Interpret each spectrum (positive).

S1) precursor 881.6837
* [881.6901, 100] <C53H94NaO8+ (precursor)>
* [864.6833, 1] <C53H93NaO7+•>
* [863.6728, 11] <C53H92NaO7+ (loss of H2O)>
* [846.7235, 8]
* [828.7175, 2]
* [793.5983, 3] <C48H82NaO7+ (loss of C5H12O)>
* [741.5635, 3]
* [722.5970, 6]
* [712.5632, 3]
* [711.5543, 2]
* [628.4628, 1]
* [627.4623, 2]
* [601.4460, 2]
* [590.4877, 12]
* [589.4850, 6]
* [552.5070, 6]
* [551.5053, 4]
* [547.4741, 2]
Assignment: Tentative composition C53H94NaO8+. Eluted at 8.6 min.

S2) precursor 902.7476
* [902.7446, 43] <C55H100NO8+ (precursor)>
* [885.7190, 18] <C55H97O8+ (loss of NH3)>
* [884.7337, 5] <C55H98NO7+ (loss of H2O)>
* [867.7098, 27] <C55H95O7+ (loss of H2O + NH3)>
* [851.7144, 21]
* [849.6990, 8] <C55H93O6+ (loss of 2 H2O + NH3)>
* [631.4949, 11] <C39H67O6+>
* [629.4788, 100] <C39H65O6+>
* [613.4835, 11] <C39H65O5+>
* [611.4677, 6]
* [605.4787, 73] <C37H65O6+>
* [603.4636, 8] <C37H63O6+>
* [597.4881, 4]
* [589.4839, 3]
* [587.4682, 8] <C37H63O5+>
* [575.5043, 67] <C37H67O4+>
* [573.4890, 17] <C37H65O4+>
* [293.2124, 23] <C18H29O3+>
Assignment: Tentative composition C55H100NO8+. Eluted at 8.6 min.

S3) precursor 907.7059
* [889.7662, 7]
* [889.6923, 10] <C55H94NaO7+ (loss of H2O)>
* [872.7434, 100]
* [854.7325, 28]
* [748.6187, 65]
* [747.6130, 17]
* [629.4813, 7] <C39H65O6+>
* [627.4642, 25]
* [616.5032, 84]
* [615.4986, 40]
* [590.4871, 63]
* [589.4843, 34]
* [578.5234, 62]
* [577.5182, 35]
* [575.5029, 9]
* [492.3784, 19]
* [491.3718, 17]
* [277.2160, 12]
Assignment: Composition C55H96NaO8+; not identified further. Another ion of the same compound would help confirm this. Estimated probability 0.96. Eluted at 8.6 min.

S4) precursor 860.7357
* [860.7325, 100] <C53H98NO7+ (precursor)>
* [843.7031, 15]
* [842.6944, 4]
* [825.6991, 34] <C53H93O6+ (loss of H2O + NH3)>
* [615.4982, 14] <C39H67O5+>
* [601.5206, 30] <C39H69O4+>
* [599.5101, 3]
* [597.4907, 3]
* [589.4813, 6] <C37H65O5+>
* [575.5070, 7] <C37H67O4+>
* [573.4880, 6] <C37H65O4+>
* [571.4748, 3] <C37H63O4+>
* [563.4658, 27] <C35H63O5+>
* [562.4586, 4] <C35H62O5+•>
* [561.4520, 30] <C35H61O5+>
* [549.4844, 4]
* [547.4726, 20] <C35H63O4+>
* [545.4585, 5] <C35H61O4+>
Assignment: Tentative composition C53H98NO7+. Eluted at 8.7 min.

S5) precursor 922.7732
* [922.7723, 100] <C55H104NO9+ (precursor)>
* [887.7341, 3] <C55H99O8+ (loss of H2O + NH3)>
* [871.7409, 21]
* [853.7296, 4]
* [788.6631, 3] <C45H90NO9+>
* [747.6156, 20] <C46H83O7+>
* [631.4946, 7]
* [615.4997, 38]
* [605.4796, 5] <C37H65O6+>
* [589.4841, 25] <C37H65O5+>
* [577.5208, 56] <C37H69O4+>
* [531.4049, 4]
* [505.3897, 4] <C31H53O5+>
* [493.3906, 11] <C30H53O5+>
* [491.3752, 9] <C30H51O5+>
* [467.3740, 9] <C28H51O5+>
* [313.2756, 3] <C19H37O3+>
* [277.2170, 4] <C18H29O2+>
Assignment: Tentative composition C55H104NO9+. Eluted at 8.7 min.

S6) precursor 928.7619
* [928.7601, 41] <C57H102NO8+ (precursor)>
* [911.7349, 18] <C57H99O8+ (loss of NH3)>
* [910.7499, 26] <C57H100NO7+ (loss of H2O)>
* [893.7232, 63] <C57H97O7+ (loss of H2O + NH3)>
* [877.7285, 100]
* [875.7134, 43] <C57H95O6+ (loss of 2 H2O + NH3)>
* [793.6361, 24]
* [753.6044, 18] <C48H81O6+>
* [631.4921, 68] <C39H67O6+>
* [629.4764, 78] <C39H65O6+>
* [613.4817, 85] <C39H65O5+>
* [601.5176, 55] <C39H69O4+>
* [599.5022, 75] <C39H67O4+>
* [597.4871, 39] <C39H65O4+>
* [595.4728, 14] <C39H63O4+>
* [491.3735, 15] <C30H51O5+>
* [293.2122, 16] <C18H29O3+>
* [277.2174, 15] <C18H29O2+>
Assignment: Composition C57H102NO8+; not identified further. Estimated probability 0.99. Eluted at 8.7 min.

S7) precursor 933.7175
* [933.7222, 100] <C57H98NaO8+ (precursor)>
* [916.7155, 3] <C57H97NaO7+•>
* [915.7079, 15] <C57H96NaO7+ (loss of H2O)>
* [898.7596, 13]
* [880.7475, 4]
* [845.6293, 11] <C52H86NaO7+ (loss of C5H12O)>
* [793.5986, 4]
* [781.5968, 2]
* [774.6342, 8]
* [764.5956, 5]
* [763.5850, 2]
* [680.4999, 2]
* [653.4764, 2]
* [616.5037, 13]
* [615.5003, 7]
* [604.5380, 6]
* [603.5346, 3]
* [492.3781, 2]
Assignment: Tentative composition C57H98NaO8+. Eluted at 8.7 min.

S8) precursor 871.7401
* [871.7380, 100] <C55H99O7+ (precursor)>
* [854.6983, 2]
* [853.7257, 13] <C55H97O6+ (loss of H2O)>
* [771.6475, 1]
* [757.6306, 2]
* [747.6133, 4] <C46H83O7+>
* [617.5104, 1]
* [615.4987, 48] <C39H67O5+>
* [597.4852, 1]
* [589.4832, 30] <C37H65O5+>
* [577.5204, 32] <C37H69O4+>
* [575.5020, 1]
* [573.4901, 1]
* [541.4603, 1]
* [491.3730, 2]
* [339.2898, 2]
* [313.2763, 1]
* [277.2169, 7] <C18H29O2+>
Assignment: Tentative composition C55H99O7+. Eluted at 8.7 min.

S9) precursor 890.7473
* [890.7451, 100] <C54H100NO8+ (precursor)>
* [873.7252, 6]
* [872.7352, 14] <C54H98NO7+ (loss of H2O)>
* [855.7104, 48] <C54H95O7+ (loss of H2O + NH3)>
* [839.7138, 51]
* [837.6981, 19] <C54H93O6+ (loss of 2 H2O + NH3)>
* [755.6165, 5]
* [631.4927, 20] <C39H67O6+>
* [617.4772, 6] <C38H65O6+>
* [613.4838, 44]
* [597.4877, 14]
* [591.4615, 17] <C36H63O6+>
* [575.4684, 27] <C36H63O5+>
* [563.5026, 17] <C36H67O4+>
* [561.4891, 55] <C36H65O4+>
* [559.4705, 10] <C36H63O4+>
* [293.2119, 7] <C18H29O3+>
* [277.2171, 8] <C18H29O2+>
Assignment: Tentative composition C54H100NO8+. Estimated probability 0.77. Eluted at 8.7 min.

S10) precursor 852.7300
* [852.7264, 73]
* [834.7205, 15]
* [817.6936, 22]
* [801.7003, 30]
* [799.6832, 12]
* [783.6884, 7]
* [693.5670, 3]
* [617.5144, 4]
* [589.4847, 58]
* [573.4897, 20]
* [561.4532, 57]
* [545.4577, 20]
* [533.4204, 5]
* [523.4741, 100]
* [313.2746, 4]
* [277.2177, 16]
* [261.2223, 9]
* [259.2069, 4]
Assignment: Tentative composition C51H98NO8+. Eluted at 8.8 min.

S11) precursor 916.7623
* [916.7620, 100] <C56H102NO8+ (precursor)>
* [899.7447, 7]
* [898.7535, 11] <C56H100NO7+ (loss of H2O)>
* [881.7260, 36] <C56H97O7+ (loss of H2O + NH3)>
* [865.7295, 34]
* [863.7168, 11] <C56H95O6+ (loss of 2 H2O + NH3)>
* [781.6353, 5]
* [631.4967, 8] <C39H67O6+>
* [629.4782, 16] <C39H65O6+>
* [619.4916, 13] <C38H67O6+>
* [617.4823, 8] <C38H65O6+>
* [613.4836, 20] <C39H65O5+>
* [601.4853, 19] <C38H65O5+>
* [597.4888, 8] <C39H65O4+>
* [589.5194, 13] <C38H69O4+>
* [587.5050, 29] <C38H67O4+>
* [585.4904, 5] <C38H65O4+>
* [293.2116, 6] <C18H29O3+>
Assignment: Tentative composition C56H102NO8+. Class: Glycerolipids. Estimated probability 0.88. Eluted at 8.8 min.

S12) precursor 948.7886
* [948.7886, 100] <C57H106NO9+ (precursor)>
* [913.7529, 3] <C57H101O8+ (loss of H2O + NH3)>
* [897.7578, 15]
* [879.7468, 4]
* [773.6307, 12] <C48H85O7+>
* [631.4944, 7] <C39H67O6+>
* [617.5132, 7] <C39H69O5+>
* [615.5003, 20] <C39H67O5+>
* [613.4847, 12]
* [603.5373, 45] <C39H71O4+>
* [532.4129, 3]
* [531.4060, 6] <C33H55O5+>
* [519.4057, 4] <C32H55O5+>
* [505.3912, 3] <C31H53O5+>
* [493.3902, 15] <C30H53O5+>
* [491.3758, 4] <C30H51O5+>
* [489.3600, 3] <C30H49O5+>
* [339.2914, 3] <C21H39O3+>
Assignment: Tentative composition C57H106NO9+. Eluted at 8.8 min.

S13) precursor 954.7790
* [954.7747, 100] <C59H104NO8+ (precursor)>
* [936.7651, 13] <C59H102NO7+ (loss of H2O)>
* [919.7401, 27] <C59H99O7+ (loss of H2O + NH3)>
* [903.7452, 25]
* [901.7281, 11] <C59H97O6+ (loss of 2 H2O + NH3)>
* [819.6472, 6]
* [639.4990, 5] <C41H67O5+>
* [637.4817, 8] <C41H65O5+>
* [631.4930, 2] <C39H67O6+>
* [627.5328, 2] <C41H71O4+>
* [625.5200, 8] <C41H69O4+>
* [623.5034, 3] <C41H67O4+>
* [621.4864, 4] <C41H65O4+>
* [615.4987, 13] <C39H67O5+>
* [613.4828, 3] <C39H65O5+>
* [601.5192, 10] <C39H69O4+>
* [599.5046, 10] <C39H67O4+>
* [339.2899, 4] <C21H39O3+>
Assignment: Tentative composition C59H104NO8+. Estimated probability 0.77. Eluted at 8.8 min.

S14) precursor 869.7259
* [869.7251, 100] <C55H97O7+ (precursor)>
* [851.7148, 43] <C55H95O6+ (loss of H2O)>
* [769.6355, 8] <C49H85O6+>
* [729.6068, 3] <C46H81O6+>
* [717.6060, 3] <C45H81O6+>
* [615.4994, 5] <C39H67O5+>
* [613.4846, 56] <C39H65O5+>
* [595.4733, 6] <C39H63O4+>
* [589.4842, 21] <C37H65O5+>
* [587.4682, 4] <C37H63O5+>
* [575.5051, 41] <C37H67O4+>
* [557.4581, 4] <C36H61O4+>
* [543.4056, 5] <C34H55O5+>
* [539.4472, 4] <C36H59O3+>
* [519.4055, 3] <C32H55O5+>
* [437.3636, 3] <C27H49O4+>
* [313.2751, 3] <C19H37O3+>
* [277.2176, 7] <C18H29O2+>
Assignment: Tentative composition C55H97O7+. Eluted at 8.9 min.

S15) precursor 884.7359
* [884.7329, 100] <C55H98NO7+ (precursor)>
* [869.7249, 5]
* [867.7103, 82] <C55H95O7+ (loss of NH3)>
* [851.7112, 4]
* [849.7018, 4] <C55H93O6+ (loss of H2O + NH3)>
* [628.4687, 7]
* [615.5020, 5] <C39H67O5+>
* [613.4835, 43] <C39H65O5+>
* [611.4703, 14] <C39H63O5+>
* [601.5192, 6] <C39H69O4+>
* [599.5063, 10] <C39H67O4+>
* [589.4825, 9] <C37H65O5+>
* [587.4686, 42] <C37H63O5+>
* [585.4542, 8] <C37H61O5+>
* [575.5042, 14] <C37H67O4+>
* [573.4880, 27] <C37H65O4+>
* [571.4728, 4] <C37H63O4+>
* [277.2161, 13] <C18H29O2+>
Assignment: Likely formula C55H94O7 ([M+NH4]+, ion C55H98NO7+). Class: Glycerolipids. Estimated probability 0.95. Eluted at 8.9 min.

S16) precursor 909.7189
* [909.7184, 100] <C55H98NaO8+ (precursor)>
* [892.7140, 3] <C55H97NaO7+•>
* [891.7068, 16] <C55H96NaO7+ (loss of H2O)>
* [874.7497, 1]
* [821.6279, 13] <C50H86NaO7+ (loss of C5H12O)>
* [820.6199, 1]
* [769.5949, 5]
* [757.5959, 1]
* [740.5950, 5]
* [739.5869, 2]
* [656.4985, 3]
* [653.4767, 2] <C39H66NaO6+>
* [629.4775, 3]
* [627.4612, 3]
* [601.5190, 2]
* [597.4819, 1]
* [461.3609, 1]
* [291.1959, 1] <C18H27O3+>
Assignment: Tentative composition C55H98NaO8+. Eluted at 8.9 min.

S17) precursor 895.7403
* [895.7393, 100] <C57H99O7+ (precursor)>
* [892.8978, 4]
* [877.7290, 47] <C57H97O6+ (loss of H2O)>
* [795.6510, 4] <C51H87O6+>
* [771.6133, 3] <C48H83O7+>
* [755.6199, 6] <C48H83O6+>
* [743.6196, 4] <C47H83O6+>
* [631.4944, 3] <C39H67O6+>
* [615.4974, 33] <C39H67O5+>
* [614.4880, 5]
* [613.4831, 47] <C39H65O5+>
* [601.5194, 33] <C39H69O4+>
* [599.5043, 3] <C39H67O4+>
* [595.4727, 5] <C39H63O4+>
* [557.4566, 4] <C36H61O4+>
* [539.4465, 3] <C36H59O3+>
* [461.3636, 3] <C29H49O4+>
* [277.2169, 6] <C18H29O2+>
Assignment: Tentative composition C57H99O7+. Eluted at 9.0 min.

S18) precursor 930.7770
* [930.7750, 35] <C57H104NO8+ (precursor)>
* [913.7502, 13] <C57H101O8+ (loss of NH3)>
* [912.7654, 24] <C57H102NO7+ (loss of H2O)>
* [895.7383, 61] <C57H99O7+ (loss of H2O + NH3)>
* [879.7427, 100]
* [877.7280, 41] <C57H97O6+ (loss of 2 H2O + NH3)>
* [755.6197, 21] <C48H83O6+>
* [633.5095, 14] <C39H69O6+>
* [631.4928, 78] <C39H67O6+>
* [629.4787, 19] <C39H65O6+>
* [615.4979, 72] <C39H67O5+>
* [613.4824, 79] <C39H65O5+>
* [603.5334, 45] <C39H71O4+>
* [601.5185, 85] <C39H69O4+>
* [599.5032, 27] <C39H67O4+>
* [597.4878, 34] <C39H65O4+>
* [293.2118, 13] <C18H29O3+>
* [277.2168, 16] <C18H29O2+>
Assignment: Composition C57H104NO8+; not identified further. Estimated probability 0.99. Eluted at 9.0 min.

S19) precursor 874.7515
* [874.7509, 100] <C54H100NO7+ (precursor)>
* [857.7180, 18]
* [856.7521, 8]
* [839.7112, 4] <C54H95O6+ (loss of H2O + NH3)>
* [618.5168, 6]
* [617.5143, 5] <C39H69O5+>
* [615.4969, 18] <C39H67O5+>
* [603.4999, 8] <C38H67O5+>
* [601.5201, 7] <C39H69O4+>
* [590.4866, 4]
* [589.4859, 6] <C37H65O5+>
* [580.5378, 4]
* [579.5303, 3]
* [577.4847, 24] <C36H65O5+>
* [575.4681, 11] <C36H63O5+>
* [573.4882, 5] <C37H65O4+>
* [563.5012, 7] <C36H67O4+>
* [561.4876, 15] <C36H65O4+>
Assignment: Tentative composition C54H100NO7+. Estimated probability 0.76. Eluted at 9.0 min.

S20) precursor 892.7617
* [875.7554, 11] <C54H101NO7+•>
* [874.7499, 16] <C54H100NO7+ (loss of H2O)>
* [857.7365, 98]
* [841.7292, 55]
* [839.7151, 19] <C54H95O6+ (loss of 2 H2O + NH3)>
* [619.4969, 24] <C38H67O6+>
* [615.4985, 51]
* [605.4761, 23] <C37H65O6+>
* [603.5247, 16] <C38H69NO4+•>
* [601.4857, 36]
* [599.5038, 19]
* [589.4833, 17] <C37H65O5+>
* [577.5137, 18]
* [576.5082, 11]
* [575.4732, 55]
* [565.5197, 16] <C36H69O4+>
* [563.5048, 100] <C36H67O4+>
* [277.2168, 13] <C18H29O2+>
Assignment: Tentative composition C54H102NO8+. Another ion of the same compound would help confirm this. Estimated probability 0.68. Eluted at 9.0 min.

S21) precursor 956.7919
* [956.7895, 100] <C59H106NO8+ (precursor)>
* [938.7815, 13] <C59H104NO7+ (loss of H2O)>
* [921.7546, 41] <C59H101O7+ (loss of H2O + NH3)>
* [905.7601, 47]
* [903.7437, 18] <C59H99O6+ (loss of 2 H2O + NH3)>
* [821.6619, 9]
* [665.5129, 8]
* [659.5236, 6] <C41H71O6+>
* [641.5133, 10] <C41H69O5+>
* [639.4980, 12] <C41H67O5+>
* [629.5506, 7] <C41H73O4+>
* [629.4811, 6] <C39H65O6+>
* [627.5347, 19] <C41H71O4+>
* [625.5184, 7] <C41H69O4+>
* [615.4973, 7] <C39H67O5+>
* [613.4829, 6] <C39H65O5+>
* [603.5336, 6] <C39H71O4+>
* [601.5196, 15] <C39H69O4+>
Assignment: Tentative composition C59H106NO8+. Estimated probability 0.45. Eluted at 9.0 min.

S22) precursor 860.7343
* [860.7351, 100] <C53H98NO7+ (precursor)>
* [843.7097, 98] <C53H95O7+ (loss of NH3)>
* [825.6970, 10] <C53H93O6+ (loss of H2O + NH3)>
* [617.5163, 3]
* [615.4992, 65] <C39H67O5+>
* [603.5358, 4]
* [601.5205, 5] <C39H69O4+>
* [589.4832, 29] <C37H65O5+>
* [587.4685, 45] <C37H63O5+>
* [577.5199, 5] <C37H69O4+>
* [575.5035, 19] <C37H67O4+>
* [573.4877, 8] <C37H65O4+>
* [563.4682, 31] <C35H63O5+>
* [561.4531, 34] <C35H61O5+>
* [549.4898, 42] <C35H65O4+>
* [547.4736, 32] <C35H63O4+>
* [545.4583, 5] <C35H61O4+>
* [277.2177, 22] <C18H29O2+>
Assignment: Tentative composition C53H98NO7+. Eluted at 9.1 min.

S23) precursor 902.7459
* [902.7468, 100] <C55H100NO8+ (precursor)>
* [885.7204, 13] <C55H97O8+ (loss of NH3)>
* [867.7103, 28] <C55H95O7+ (loss of H2O + NH3)>
* [771.6117, 9] <C48H83O7+>
* [629.4791, 31] <C39H65O6+>
* [611.4675, 9]
* [605.4781, 23] <C37H65O6+>
* [603.4612, 3] <C37H63O6+>
* [601.5175, 2] <C39H69O4+>
* [587.4681, 7] <C37H63O5+>
* [577.5201, 2] <C37H69O4+>
* [575.5047, 37] <C37H67O4+>
* [549.4900, 2] <C35H65O4+>
* [515.3746, 3] <C32H51O5+>
* [349.2385, 2] <C21H33O4+>
* [313.2757, 2] <C19H37O3+>
* [293.2128, 3] <C18H29O3+>
* [275.2016, 5] <C18H27O2+>
Assignment: Tentative composition C55H100NO8+. Eluted at 9.1 min.

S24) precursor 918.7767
* [901.7640, 10]
* [900.7614, 27] <C56H102NO7+ (loss of H2O)>
* [883.7494, 100]
* [867.7441, 73]
* [865.7288, 27] <C56H97O6+ (loss of 2 H2O + NH3)>
* [783.6530, 8]
* [631.4908, 29] <C39H67O6+>
* [619.4963, 22] <C38H67O6+>
* [615.5006, 13] <C39H67O5+>
* [613.4836, 53]
* [603.5002, 41] <C38H67O5+>
* [601.5129, 9]
* [601.4848, 14] <C38H65O5+>
* [597.4877, 17]
* [591.5352, 20] <C38H71O4+>
* [589.5209, 81] <C38H69O4+>
* [587.5048, 12] <C38H67O4+>
* [277.2171, 12] <C18H29O2+>
Assignment: Tentative composition C56H104NO8+. Estimated probability 0.90. Eluted at 9.1 min.

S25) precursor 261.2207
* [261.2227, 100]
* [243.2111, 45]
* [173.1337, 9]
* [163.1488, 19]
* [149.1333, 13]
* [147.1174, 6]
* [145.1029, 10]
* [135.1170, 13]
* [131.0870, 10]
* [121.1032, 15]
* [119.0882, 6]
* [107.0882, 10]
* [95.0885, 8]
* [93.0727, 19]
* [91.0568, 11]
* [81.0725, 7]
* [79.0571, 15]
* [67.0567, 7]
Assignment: Tentative composition C18H29O+. May be an in-source fragment. Eluted at 9.1 min.

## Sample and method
Source given for the study: Homo sapiens/Rattus norvegicus
Run details: method: QTOF positive mode
Study: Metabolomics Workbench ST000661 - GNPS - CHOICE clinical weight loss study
